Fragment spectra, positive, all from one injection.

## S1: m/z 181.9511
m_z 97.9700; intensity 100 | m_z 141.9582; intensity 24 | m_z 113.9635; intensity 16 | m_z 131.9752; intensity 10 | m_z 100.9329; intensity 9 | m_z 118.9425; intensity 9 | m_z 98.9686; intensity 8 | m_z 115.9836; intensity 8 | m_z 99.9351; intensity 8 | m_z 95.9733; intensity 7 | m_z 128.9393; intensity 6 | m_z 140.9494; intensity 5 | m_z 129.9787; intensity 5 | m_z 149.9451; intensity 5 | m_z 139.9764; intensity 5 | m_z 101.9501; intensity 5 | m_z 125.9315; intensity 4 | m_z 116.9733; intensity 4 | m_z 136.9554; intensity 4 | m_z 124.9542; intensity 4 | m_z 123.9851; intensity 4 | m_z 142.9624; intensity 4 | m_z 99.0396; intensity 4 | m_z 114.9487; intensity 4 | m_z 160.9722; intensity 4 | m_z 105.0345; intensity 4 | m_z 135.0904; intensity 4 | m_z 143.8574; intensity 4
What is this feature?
Reads as inorganic or metal-containing ion. Retention time: 16.2 min.

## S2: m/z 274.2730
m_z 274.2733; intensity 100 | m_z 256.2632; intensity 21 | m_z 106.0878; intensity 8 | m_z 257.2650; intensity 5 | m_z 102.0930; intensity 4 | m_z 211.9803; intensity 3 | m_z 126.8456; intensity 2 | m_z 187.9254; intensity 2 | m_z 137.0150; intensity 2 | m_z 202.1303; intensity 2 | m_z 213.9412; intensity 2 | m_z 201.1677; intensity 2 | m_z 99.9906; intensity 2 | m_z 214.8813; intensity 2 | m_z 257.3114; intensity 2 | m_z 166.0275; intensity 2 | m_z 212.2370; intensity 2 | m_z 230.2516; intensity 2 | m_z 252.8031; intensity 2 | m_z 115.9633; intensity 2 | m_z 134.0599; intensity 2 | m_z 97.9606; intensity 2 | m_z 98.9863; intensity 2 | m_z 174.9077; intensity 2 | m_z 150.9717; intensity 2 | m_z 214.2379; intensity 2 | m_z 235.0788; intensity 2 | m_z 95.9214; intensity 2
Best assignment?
Ion formula probably C16H36NO2+. Retention time: 17.9 min.
Structure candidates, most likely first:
- Palmitic acid, CCCCCCCCCCCCCCCC(=O)O as [M+NH4]+: 16%
- Lauryldiethanolamine, CCCCCCCCCCCCN(CCO)CCO as [M+H]+: 7%
- not listed: 77%
Annotated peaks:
- 102.0930 = C5H12NO+
- 106.0878 = C4H12NO2+
- 212.2370 = C14H30N+
- 256.2632 = C16H34NO+
- 274.2733 = C16H36NO2+ (precursor)

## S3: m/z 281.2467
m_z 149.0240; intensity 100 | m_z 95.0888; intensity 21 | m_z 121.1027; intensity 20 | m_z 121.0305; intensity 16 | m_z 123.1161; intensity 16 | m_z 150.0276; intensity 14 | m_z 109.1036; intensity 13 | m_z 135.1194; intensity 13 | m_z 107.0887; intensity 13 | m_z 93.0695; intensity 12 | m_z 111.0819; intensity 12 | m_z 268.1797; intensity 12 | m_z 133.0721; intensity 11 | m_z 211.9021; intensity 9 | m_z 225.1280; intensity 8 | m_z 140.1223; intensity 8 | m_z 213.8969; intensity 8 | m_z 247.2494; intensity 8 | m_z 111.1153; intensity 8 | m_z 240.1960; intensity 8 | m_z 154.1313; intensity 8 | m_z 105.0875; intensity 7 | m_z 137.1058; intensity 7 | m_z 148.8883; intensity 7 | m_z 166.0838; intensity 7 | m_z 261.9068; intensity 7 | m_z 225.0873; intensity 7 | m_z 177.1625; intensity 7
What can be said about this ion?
Ion formula probably C18H33O2+. Much of the strong signal is not assigned to this ion. Retention time: 14.7 min.

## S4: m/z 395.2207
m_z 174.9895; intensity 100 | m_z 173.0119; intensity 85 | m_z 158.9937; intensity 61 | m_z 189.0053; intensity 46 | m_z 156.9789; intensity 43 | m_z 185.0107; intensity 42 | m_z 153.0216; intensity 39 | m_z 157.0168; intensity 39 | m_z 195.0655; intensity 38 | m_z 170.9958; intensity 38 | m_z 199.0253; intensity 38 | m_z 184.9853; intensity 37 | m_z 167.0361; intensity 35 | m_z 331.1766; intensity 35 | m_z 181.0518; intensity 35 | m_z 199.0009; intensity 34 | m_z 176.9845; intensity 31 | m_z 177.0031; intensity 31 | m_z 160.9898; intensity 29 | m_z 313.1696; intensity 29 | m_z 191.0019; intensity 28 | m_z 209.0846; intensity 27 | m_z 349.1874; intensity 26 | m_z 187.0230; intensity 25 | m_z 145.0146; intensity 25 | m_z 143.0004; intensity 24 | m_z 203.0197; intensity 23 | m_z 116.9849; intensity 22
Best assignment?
Reads as metal adduct ion. A better scan would help confirm this. Retention time: 15.2 min.

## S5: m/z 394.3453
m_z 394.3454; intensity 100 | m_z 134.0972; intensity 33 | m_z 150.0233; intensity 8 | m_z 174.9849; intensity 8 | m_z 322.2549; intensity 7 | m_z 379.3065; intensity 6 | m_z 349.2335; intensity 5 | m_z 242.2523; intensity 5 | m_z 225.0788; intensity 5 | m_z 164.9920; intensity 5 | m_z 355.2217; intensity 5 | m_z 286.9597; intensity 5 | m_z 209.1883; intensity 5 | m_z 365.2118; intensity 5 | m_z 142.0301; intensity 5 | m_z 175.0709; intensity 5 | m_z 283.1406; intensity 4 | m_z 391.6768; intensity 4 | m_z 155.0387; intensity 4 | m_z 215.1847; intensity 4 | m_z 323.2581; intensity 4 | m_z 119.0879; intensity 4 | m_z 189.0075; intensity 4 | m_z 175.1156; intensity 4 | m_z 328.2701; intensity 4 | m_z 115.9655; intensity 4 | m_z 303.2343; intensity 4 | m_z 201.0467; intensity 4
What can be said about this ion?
Likely DODPA, CC(C)(C)CC(C)(C)c1ccc(Nc2ccc(C(C)(C)CC(C)(C)C)cc2)cc1 (C28H43N, [M+H]+). Retention time: 18.9 min.

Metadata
Sample origin: Homo sapiens
Acquired on: maXis
Study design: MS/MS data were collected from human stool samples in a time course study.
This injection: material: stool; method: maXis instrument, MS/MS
Project: Human Stool Study from Human Stool
